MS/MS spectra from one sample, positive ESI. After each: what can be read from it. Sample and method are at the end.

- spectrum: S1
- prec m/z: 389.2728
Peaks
325.252 [100] [C23H33O+]; 147.116 [88] [C11H15+]; 145.102 [56] [C11H13+]; 213.163 [52] [C16H21+]
199.147 [37]; 307.243 [33]; 353.246 [30] [C24H33O2+]; 161.132 [29] [C12H17+]
159.115 [25]; 197.133 [23] [C15H17+]; 157.103 [21]; 185.134 [20]
371.256 [19]; 211.149 [16]; 171.119 [16]; 335.236 [16] [C24H31O+]
215.181 [15]; 243.135 [15]; 133.101 [15] [C10H13+]; 326.253 [15]
327.267 [14] [C23H35O+]; 229.157 [14]
//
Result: Ion formula probably C24H37O4+. Class: Steroids and steroid derivatives. A better scan would help confirm this. Retention 379 s.

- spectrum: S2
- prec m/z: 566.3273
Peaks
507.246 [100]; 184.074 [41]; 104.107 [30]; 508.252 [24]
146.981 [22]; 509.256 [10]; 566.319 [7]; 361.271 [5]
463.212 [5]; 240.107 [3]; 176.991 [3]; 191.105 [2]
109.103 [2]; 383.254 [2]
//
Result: The ion is C28H50NNaO7P+. Retention 417 s.

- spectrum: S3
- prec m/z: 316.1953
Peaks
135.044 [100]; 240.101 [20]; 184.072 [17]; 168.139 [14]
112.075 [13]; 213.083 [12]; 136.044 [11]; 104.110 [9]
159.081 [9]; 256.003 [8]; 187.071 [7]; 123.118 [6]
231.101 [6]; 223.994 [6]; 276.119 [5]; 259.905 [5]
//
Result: By mass alone: 168.139 C10H18NO+, 112.075 C6H10NO+. Retention 427 s.

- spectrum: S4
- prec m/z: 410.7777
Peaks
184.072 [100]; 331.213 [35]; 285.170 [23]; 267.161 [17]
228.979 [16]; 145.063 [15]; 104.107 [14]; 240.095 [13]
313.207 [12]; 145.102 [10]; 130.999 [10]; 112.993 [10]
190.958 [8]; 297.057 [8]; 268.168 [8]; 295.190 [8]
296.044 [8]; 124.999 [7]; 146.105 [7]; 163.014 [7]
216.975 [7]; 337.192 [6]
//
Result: By mass alone: 145.102 C11H13+, 104.107 C5H14NO+. Retention 442 s.

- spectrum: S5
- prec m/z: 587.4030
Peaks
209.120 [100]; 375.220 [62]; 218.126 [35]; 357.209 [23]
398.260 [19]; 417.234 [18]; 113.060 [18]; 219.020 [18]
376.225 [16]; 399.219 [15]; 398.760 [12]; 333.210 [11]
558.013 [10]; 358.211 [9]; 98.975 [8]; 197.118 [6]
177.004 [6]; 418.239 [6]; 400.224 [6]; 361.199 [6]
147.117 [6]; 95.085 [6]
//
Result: By mass alone: 147.117 C11H15+, 95.085 C7H11+. Retention 638 s.

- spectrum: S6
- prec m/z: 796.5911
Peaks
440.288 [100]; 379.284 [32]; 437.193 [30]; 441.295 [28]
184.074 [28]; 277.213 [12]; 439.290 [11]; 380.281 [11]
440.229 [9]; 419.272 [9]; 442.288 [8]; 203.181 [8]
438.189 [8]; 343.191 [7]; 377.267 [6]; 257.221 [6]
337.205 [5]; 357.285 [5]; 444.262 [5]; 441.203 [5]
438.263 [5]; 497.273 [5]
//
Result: Ion formula probably C45H83NO8P+. Retention 646 s.

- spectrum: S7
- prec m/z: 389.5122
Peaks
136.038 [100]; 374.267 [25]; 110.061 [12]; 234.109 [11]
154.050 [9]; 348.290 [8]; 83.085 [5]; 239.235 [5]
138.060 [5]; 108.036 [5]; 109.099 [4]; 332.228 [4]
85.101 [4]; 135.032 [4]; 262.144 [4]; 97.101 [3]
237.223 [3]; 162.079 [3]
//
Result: By mass alone: 154.050 C7H8NO3+, 83.085 C6H11+. Retention 679 s.

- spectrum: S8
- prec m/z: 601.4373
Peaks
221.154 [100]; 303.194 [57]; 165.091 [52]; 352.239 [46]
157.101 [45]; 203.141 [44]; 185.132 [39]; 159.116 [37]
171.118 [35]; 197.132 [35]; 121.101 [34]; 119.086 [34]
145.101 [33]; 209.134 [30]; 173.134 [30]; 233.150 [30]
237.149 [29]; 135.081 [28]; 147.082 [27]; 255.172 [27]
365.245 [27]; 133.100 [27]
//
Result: By mass alone: 165.091 C10H13O2+, 157.101 C12H13+, 145.101 C11H13+, 135.081 C9H11O+, 121.101 C9H13+, 119.086 C9H11+. Retention 680 s.

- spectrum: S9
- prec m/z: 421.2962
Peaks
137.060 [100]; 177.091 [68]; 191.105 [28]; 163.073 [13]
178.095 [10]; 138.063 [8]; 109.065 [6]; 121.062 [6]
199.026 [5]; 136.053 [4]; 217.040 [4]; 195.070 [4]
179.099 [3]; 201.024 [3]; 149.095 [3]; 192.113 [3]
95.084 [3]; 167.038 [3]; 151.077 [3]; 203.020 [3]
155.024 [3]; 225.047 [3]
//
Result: By mass alone: 137.060 C8H9O2+, 109.065 C7H9O+. Retention 730 s.

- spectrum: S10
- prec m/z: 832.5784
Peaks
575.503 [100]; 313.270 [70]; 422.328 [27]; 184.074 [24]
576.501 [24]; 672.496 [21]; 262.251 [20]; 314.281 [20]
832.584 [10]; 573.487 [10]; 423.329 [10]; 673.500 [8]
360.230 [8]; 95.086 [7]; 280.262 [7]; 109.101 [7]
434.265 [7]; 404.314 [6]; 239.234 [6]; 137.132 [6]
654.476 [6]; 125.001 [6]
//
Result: By mass alone: 137.132 C10H17+, 109.101 C8H13+, 95.086 C7H11+. Retention 784 s.

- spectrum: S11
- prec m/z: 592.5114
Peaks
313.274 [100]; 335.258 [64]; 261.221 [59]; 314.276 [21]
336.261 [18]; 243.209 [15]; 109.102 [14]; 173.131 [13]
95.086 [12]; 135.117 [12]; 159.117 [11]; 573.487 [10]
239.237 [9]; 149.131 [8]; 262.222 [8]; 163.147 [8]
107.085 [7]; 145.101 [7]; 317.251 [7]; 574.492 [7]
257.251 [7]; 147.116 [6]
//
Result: By mass alone: 159.117 C12H15+, 147.116 C11H15+, 145.101 C11H13+, 135.117 C10H15+, 109.102 C8H13+, 107.085 C8H11+. Tentative formulas, best first: C33H71NO5P+ (59% of fragment height). Retention 846 s.

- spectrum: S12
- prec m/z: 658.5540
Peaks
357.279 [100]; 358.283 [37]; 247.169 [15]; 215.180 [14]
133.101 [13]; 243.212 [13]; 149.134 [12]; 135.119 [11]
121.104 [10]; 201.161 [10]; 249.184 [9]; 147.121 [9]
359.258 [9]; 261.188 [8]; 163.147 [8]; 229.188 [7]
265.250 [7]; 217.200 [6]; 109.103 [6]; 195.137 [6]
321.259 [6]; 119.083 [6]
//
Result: Ion formula probably C42H73O5+. The selected precursor is its M+1 isotope peak. Retention 897 s.

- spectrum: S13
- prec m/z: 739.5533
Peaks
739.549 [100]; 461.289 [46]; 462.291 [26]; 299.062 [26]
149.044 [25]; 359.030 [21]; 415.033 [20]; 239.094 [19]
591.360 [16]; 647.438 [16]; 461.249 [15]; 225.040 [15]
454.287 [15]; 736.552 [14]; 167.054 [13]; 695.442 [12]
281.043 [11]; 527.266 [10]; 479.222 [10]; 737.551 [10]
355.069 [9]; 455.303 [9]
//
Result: Reads as siloxane background ion. A better scan would help confirm this. Retention 944 s.

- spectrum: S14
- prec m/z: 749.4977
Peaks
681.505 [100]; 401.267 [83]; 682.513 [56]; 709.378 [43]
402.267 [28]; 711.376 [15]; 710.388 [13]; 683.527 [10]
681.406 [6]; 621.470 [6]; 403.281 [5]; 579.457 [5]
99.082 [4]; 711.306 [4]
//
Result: Tentative formulas, best first: C37H75NaO11P+ (64% of fragment height). Retention 981 s.

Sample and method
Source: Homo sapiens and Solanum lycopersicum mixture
Instrument: maXis
Material: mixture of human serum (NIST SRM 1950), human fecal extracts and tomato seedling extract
Serum percent: 40
Extract: 70/30 methanol/water, SPE Oasis HLB
Data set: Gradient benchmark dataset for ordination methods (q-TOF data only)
